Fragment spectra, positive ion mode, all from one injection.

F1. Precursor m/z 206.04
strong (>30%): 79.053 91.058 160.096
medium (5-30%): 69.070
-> Likely inorganic or metal-containing ion. This scan alone may not settle the call. Estimated probability 0.78. Retention 765 s.

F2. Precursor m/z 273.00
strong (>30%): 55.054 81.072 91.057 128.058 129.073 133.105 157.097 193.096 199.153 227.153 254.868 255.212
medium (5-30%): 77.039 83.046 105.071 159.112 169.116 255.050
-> No formula scored well. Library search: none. Retention 764 s.

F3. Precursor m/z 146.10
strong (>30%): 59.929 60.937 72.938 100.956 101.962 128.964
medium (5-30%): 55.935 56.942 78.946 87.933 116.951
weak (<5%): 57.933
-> Likely inorganic or metal-containing ion. Estimated probability 0.80. Retention 765 s.

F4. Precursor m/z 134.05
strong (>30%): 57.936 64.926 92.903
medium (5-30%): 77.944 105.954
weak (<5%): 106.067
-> Likely inorganic or metal-containing ion. Estimated probability 0.80. Retention 765 s.

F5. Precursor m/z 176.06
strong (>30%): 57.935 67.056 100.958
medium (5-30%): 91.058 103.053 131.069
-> Likely inorganic or metal-containing ion. This scan alone may not settle the call. Estimated probability 0.78. Retention 764 s.

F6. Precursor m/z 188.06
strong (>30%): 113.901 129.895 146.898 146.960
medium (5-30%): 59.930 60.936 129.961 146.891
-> Likely inorganic or metal-containing ion. This scan alone may not settle the call. Estimated probability 0.78. The spectrum may be mixed. Retention 764 s.

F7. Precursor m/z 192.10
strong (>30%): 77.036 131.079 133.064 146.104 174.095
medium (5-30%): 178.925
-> Likely inorganic or metal-containing ion. This scan alone may not settle the call. Estimated probability 0.78. Retention 765 s.

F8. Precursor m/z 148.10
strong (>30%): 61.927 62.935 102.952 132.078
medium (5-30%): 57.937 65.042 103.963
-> Likely inorganic or metal-containing ion. Estimated probability 0.80. Retention 765 s.

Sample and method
Sample origin: Mus musculus
MS platform: ABI Sciex 5600 TripleTOF
Preparation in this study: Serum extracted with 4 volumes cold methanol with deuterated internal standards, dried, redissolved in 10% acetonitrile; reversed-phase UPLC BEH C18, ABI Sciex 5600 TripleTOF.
Treatment: none (chow diet)
Material: serum
Genotype: wild type
This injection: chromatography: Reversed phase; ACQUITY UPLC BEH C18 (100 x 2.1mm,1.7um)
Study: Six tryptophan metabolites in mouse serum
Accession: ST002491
